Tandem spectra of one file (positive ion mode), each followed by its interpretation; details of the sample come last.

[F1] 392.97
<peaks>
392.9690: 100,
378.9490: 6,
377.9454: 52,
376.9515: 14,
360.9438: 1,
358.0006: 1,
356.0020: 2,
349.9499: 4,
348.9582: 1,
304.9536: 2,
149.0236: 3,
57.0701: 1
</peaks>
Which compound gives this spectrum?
Likely inorganic or metal-containing ion. (p = 0.80). Observed at 6.9 min.

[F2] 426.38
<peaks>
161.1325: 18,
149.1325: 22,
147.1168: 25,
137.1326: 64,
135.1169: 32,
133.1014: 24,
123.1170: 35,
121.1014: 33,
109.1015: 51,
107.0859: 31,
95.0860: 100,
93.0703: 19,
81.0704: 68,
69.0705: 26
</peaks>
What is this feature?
Fragments with one fitting formula: 161.1325 C12H17+, 149.1325 C11H17+, 147.1168 C11H15+, 137.1326 C10H17+, 135.1169 C10H15+, 133.1014 C10H13+, 123.1170 C9H15+, 109.1015 C8H13+, 107.0859 C8H11+, 95.0860 C7H11+, 93.0703 C7H9+, 81.0704 C6H9+, 69.0705 C5H9+. No formula scored well. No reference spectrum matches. Observed at 6.9 min.

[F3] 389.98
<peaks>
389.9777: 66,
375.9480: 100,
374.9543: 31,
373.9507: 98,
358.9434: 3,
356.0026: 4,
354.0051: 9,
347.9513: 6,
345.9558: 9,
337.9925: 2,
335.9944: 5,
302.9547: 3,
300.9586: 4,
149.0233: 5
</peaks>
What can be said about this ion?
Likely inorganic or metal-containing ion. (p = 0.80). Observed at 6.9 min.

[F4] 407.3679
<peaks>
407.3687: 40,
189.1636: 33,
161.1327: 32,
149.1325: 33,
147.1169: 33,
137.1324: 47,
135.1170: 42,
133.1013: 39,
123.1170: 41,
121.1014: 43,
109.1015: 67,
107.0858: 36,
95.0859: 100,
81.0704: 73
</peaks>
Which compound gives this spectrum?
Fragments with one fitting formula: 161.1327 C12H17+, 149.1325 C11H17+, 147.1169 C11H15+, 137.1324 C10H17+, 135.1170 C10H15+, 133.1013 C10H13+, 123.1170 C9H15+, 109.1015 C8H13+, 107.0858 C8H11+, 95.0859 C7H11+, 81.0704 C6H9+. No formula scored well. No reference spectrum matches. Observed at 7.0 min.

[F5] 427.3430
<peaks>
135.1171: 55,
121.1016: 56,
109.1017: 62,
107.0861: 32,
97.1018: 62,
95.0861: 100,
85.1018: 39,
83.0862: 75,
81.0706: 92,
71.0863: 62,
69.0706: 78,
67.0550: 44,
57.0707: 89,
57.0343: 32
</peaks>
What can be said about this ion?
Fragments with one fitting formula: 135.1171 C10H15+, 109.1017 C8H13+, 107.0861 C8H11+, 97.1018 C7H13+, 95.0861 C7H11+, 85.1018 C6H13+, 83.0862 C6H11+, 81.0706 C6H9+, 71.0863 C5H11+, 69.0706 C5H9+. No formula scored well. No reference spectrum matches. Observed at 7.0 min.

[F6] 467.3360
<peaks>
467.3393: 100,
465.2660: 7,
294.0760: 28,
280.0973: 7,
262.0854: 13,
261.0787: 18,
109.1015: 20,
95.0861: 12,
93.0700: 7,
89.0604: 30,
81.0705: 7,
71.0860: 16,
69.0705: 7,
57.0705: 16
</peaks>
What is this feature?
Fragments with one fitting formula: 109.1015 C8H13+, 95.0861 C7H11+, 93.0700 C7H9+, 89.0604 C4H9O2+, 81.0705 C6H9+, 71.0860 C5H11+, 69.0705 C5H9+, 57.0705 C4H9+. Often a marker: 89.0604 (polyethylene glycol unit); isomers are possible. No formula scored well. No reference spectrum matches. Observed at 7.0 min.

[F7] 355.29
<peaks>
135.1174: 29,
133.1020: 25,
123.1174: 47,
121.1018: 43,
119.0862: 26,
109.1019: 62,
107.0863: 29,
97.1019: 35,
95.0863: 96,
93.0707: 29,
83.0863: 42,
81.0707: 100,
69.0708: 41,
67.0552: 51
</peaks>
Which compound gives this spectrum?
Fragments with one fitting formula: 135.1174 C10H15+, 133.1020 C10H13+, 123.1174 C9H15+, 119.0862 C9H11+, 109.1019 C8H13+, 107.0863 C8H11+, 97.1019 C7H13+, 95.0863 C7H11+. No formula scored well. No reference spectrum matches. Observed at 7.0 min.

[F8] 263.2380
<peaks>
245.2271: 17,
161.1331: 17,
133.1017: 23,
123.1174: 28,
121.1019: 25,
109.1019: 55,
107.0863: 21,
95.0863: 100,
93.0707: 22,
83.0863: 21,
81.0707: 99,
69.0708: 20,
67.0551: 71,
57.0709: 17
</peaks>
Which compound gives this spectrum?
Fragments with one fitting formula: 161.1331 C12H17+, 133.1017 C10H13+, 123.1174 C9H15+, 109.1019 C8H13+, 107.0863 C8H11+, 95.0863 C7H11+. No formula scored well. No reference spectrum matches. Observed at 7.0 min.

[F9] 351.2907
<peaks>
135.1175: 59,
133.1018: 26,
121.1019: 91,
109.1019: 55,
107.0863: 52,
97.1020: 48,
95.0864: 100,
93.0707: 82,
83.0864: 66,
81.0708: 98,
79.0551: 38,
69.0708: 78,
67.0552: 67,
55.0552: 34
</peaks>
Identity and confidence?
Fragments with one fitting formula: 135.1175 C10H15+, 133.1018 C10H13+, 109.1019 C8H13+, 107.0863 C8H11+. No formula scored well. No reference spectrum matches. Observed at 7.0 min.

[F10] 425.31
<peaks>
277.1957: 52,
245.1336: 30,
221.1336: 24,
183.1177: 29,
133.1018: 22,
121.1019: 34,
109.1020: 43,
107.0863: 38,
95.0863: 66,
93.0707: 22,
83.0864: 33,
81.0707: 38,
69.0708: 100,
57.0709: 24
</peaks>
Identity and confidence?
Fragments with one fitting formula: 133.1018 C10H13+, 109.1020 C8H13+, 107.0863 C8H11+. No formula scored well. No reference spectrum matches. Observed at 7.0 min.

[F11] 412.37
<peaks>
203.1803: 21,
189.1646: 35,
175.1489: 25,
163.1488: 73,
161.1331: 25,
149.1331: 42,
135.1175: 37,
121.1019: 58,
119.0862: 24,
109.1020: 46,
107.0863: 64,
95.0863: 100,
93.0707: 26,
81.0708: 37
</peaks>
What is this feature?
Fragments with one fitting formula: 163.1488 C12H19+, 161.1331 C12H17+, 149.1331 C11H17+, 135.1175 C10H15+, 119.0862 C9H11+, 109.1020 C8H13+, 107.0863 C8H11+. No formula scored well. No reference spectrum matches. Observed at 7.0 min.

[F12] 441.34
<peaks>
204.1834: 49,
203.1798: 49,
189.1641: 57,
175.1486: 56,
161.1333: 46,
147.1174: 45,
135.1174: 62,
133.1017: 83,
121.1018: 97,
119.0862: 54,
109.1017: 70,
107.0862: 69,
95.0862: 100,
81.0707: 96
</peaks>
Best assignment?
Fragments with one fitting formula: 161.1333 C12H17+, 147.1174 C11H15+, 135.1174 C10H15+, 133.1017 C10H13+, 119.0862 C9H11+, 109.1017 C8H13+, 107.0862 C8H11+, 95.0862 C7H11+. No formula scored well. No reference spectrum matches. Observed at 7.0 min.

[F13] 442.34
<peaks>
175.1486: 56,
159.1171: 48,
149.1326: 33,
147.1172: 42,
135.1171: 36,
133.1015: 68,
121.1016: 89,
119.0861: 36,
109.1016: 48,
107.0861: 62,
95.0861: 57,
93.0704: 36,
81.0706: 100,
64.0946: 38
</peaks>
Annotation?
Fragments with one fitting formula: 159.1171 C12H15+, 149.1326 C11H17+, 147.1172 C11H15+, 135.1171 C10H15+, 133.1015 C10H13+, 119.0861 C9H11+, 109.1016 C8H13+, 107.0861 C8H11+, 95.0861 C7H11+, 93.0704 C7H9+, 81.0706 C6H9+. No formula scored well. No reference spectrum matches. Observed at 7.0 min.

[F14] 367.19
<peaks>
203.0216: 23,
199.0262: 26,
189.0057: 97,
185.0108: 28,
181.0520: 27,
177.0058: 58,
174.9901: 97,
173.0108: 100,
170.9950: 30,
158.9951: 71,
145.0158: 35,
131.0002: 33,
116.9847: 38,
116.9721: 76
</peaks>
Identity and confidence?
No formula scored well. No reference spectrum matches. Observed at 7.0 min.

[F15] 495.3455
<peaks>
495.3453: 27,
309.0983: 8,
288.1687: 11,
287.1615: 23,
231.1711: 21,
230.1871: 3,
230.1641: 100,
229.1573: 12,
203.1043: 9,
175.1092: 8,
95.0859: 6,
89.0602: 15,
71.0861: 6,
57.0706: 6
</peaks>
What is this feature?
Fragments with one fitting formula: 95.0859 C7H11+, 89.0602 C4H9O2+, 71.0861 C5H11+, 57.0706 C4H9+. Often a marker: 89.0602 (polyethylene glycol unit); isomers are possible. No formula scored well. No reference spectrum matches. Observed at 7.1 min.

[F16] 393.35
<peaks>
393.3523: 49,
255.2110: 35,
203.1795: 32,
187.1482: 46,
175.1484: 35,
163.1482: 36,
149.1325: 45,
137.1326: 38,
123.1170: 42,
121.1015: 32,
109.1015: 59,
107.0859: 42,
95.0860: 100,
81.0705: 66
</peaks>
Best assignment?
Fragments with one fitting formula: 163.1482 C12H19+, 149.1325 C11H17+, 137.1326 C10H17+, 123.1170 C9H15+, 109.1015 C8H13+, 107.0859 C8H11+, 95.0860 C7H11+, 81.0705 C6H9+. No formula scored well. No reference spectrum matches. Observed at 7.1 min.

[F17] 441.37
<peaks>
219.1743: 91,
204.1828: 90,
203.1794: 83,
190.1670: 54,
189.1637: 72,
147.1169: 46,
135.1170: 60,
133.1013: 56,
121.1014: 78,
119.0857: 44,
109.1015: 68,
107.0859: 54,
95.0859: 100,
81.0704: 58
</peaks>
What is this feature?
Fragments with one fitting formula: 147.1169 C11H15+, 135.1170 C10H15+, 133.1013 C10H13+, 119.0857 C9H11+, 109.1015 C8H13+, 107.0859 C8H11+, 95.0859 C7H11+, 81.0704 C6H9+. No formula scored well. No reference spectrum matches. Observed at 7.1 min.

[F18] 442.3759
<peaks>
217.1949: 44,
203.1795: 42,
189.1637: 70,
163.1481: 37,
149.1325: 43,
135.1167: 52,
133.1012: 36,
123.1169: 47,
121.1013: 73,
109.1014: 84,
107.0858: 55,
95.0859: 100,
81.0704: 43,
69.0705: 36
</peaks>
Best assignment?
The ion is C30H49O2+. Class: Prenol lipids. What was isolated is the M+1 isotope of that ion. (p = 0.97). Observed at 7.1 min.

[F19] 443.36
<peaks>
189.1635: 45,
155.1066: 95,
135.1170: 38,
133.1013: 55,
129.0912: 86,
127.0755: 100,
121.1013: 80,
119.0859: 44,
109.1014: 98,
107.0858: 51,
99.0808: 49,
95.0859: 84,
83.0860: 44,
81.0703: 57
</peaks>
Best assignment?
Fragments with one fitting formula: 155.1066 C9H15O2+, 135.1170 C10H15+, 133.1013 C10H13+, 129.0912 C7H13O2+, 127.0755 C7H11O2+, 119.0859 C9H11+, 109.1014 C8H13+, 107.0858 C8H11+, 99.0808 C6H11O+, 95.0859 C7H11+, 83.0860 C6H11+, 81.0703 C6H9+. No formula scored well. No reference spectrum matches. Observed at 7.1 min.

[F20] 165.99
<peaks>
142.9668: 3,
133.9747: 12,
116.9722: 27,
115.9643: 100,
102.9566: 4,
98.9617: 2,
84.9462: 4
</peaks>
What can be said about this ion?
Likely inorganic or metal-containing ion. (p = 0.80). Observed at 7.1 min.

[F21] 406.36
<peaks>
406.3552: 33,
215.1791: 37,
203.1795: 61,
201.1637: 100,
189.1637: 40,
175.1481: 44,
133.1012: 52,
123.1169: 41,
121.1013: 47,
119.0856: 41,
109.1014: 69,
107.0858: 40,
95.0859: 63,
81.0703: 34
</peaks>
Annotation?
Fragments with one fitting formula: 133.1012 C10H13+, 123.1169 C9H15+, 119.0856 C9H11+, 109.1014 C8H13+, 107.0858 C8H11+, 95.0859 C7H11+, 81.0703 C6H9+. No formula scored well. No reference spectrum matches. Observed at 7.1 min.

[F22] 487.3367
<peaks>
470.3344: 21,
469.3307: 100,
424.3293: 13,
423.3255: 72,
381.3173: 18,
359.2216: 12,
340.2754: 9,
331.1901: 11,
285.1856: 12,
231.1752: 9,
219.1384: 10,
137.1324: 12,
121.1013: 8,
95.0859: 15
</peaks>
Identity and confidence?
Fragments with one fitting formula: 137.1324 C10H17+, 95.0859 C7H11+. No formula scored well. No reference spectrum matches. Observed at 7.1 min.

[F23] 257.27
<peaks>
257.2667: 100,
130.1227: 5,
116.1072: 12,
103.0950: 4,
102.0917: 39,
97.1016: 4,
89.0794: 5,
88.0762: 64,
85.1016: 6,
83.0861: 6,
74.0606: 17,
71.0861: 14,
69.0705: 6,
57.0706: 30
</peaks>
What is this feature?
Fragments with one fitting formula: 57.0706 C4H9+. No formula scored well. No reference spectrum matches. Observed at 7.1 min.

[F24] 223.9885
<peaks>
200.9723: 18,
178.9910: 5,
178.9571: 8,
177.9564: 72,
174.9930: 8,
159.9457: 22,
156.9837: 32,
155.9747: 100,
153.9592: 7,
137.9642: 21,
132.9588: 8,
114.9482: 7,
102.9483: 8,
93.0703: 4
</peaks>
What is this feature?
Likely inorganic or metal-containing ion. (p = 0.80). Observed at 7.1 min.

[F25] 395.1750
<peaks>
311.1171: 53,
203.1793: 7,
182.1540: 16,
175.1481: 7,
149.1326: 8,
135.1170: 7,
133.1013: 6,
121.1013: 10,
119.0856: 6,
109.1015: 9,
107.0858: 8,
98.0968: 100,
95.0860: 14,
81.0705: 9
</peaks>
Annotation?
Fragments with one fitting formula: 149.1326 C11H17+, 135.1170 C10H15+, 133.1013 C10H13+, 119.0856 C9H11+, 109.1015 C8H13+, 107.0858 C8H11+, 98.0968 C6H12N+, 95.0860 C7H11+, 81.0705 C6H9+. No formula scored well. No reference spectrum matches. Observed at 7.1 min.

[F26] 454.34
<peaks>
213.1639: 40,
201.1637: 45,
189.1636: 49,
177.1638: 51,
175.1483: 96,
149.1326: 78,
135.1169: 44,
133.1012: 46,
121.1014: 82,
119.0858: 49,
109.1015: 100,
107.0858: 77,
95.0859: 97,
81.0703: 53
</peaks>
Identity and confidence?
Likely formula C30H46O4 ([M+H-H2O]+, ion C30H45O3+). What was isolated is the M+1 isotope of that ion. (p = 0.71). Observed at 7.1 min.

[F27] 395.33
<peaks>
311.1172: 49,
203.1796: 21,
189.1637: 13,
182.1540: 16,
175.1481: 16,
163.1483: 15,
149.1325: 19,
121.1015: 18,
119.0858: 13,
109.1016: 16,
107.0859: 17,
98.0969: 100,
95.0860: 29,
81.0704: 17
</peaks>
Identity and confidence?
Fragments with one fitting formula: 163.1483 C12H19+, 149.1325 C11H17+, 119.0858 C9H11+, 109.1016 C8H13+, 107.0859 C8H11+, 98.0969 C6H12N+, 95.0860 C7H11+, 81.0704 C6H9+. No formula scored well. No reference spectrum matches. Observed at 7.1 min.

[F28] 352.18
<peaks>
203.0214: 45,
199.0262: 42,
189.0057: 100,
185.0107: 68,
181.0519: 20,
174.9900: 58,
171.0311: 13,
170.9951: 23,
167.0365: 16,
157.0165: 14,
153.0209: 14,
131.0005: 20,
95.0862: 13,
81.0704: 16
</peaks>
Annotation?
Likely metal adduct ion. (p = 0.76). Observed at 7.2 min.

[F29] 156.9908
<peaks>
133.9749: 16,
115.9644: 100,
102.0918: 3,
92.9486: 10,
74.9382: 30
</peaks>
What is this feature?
Likely inorganic or metal-containing ion. (p = 0.80). Observed at 7.2 min.

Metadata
Species: Euphorbiaceae
Instrument: Q-Exactive Plus
Preparation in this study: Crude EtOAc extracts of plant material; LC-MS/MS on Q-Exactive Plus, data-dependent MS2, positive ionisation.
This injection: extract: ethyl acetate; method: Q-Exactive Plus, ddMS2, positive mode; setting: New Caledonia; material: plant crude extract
Data set: New Caledonian Euphorbiaceae part2
Accession: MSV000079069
